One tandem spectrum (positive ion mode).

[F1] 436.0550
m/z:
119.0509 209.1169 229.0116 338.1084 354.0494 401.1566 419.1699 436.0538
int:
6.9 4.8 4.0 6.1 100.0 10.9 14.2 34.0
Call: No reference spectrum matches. Ranked ion formulas (unconfirmed): C19H19ClN3O3S2+ (64% of fragment height). Observed at 0.5 min.

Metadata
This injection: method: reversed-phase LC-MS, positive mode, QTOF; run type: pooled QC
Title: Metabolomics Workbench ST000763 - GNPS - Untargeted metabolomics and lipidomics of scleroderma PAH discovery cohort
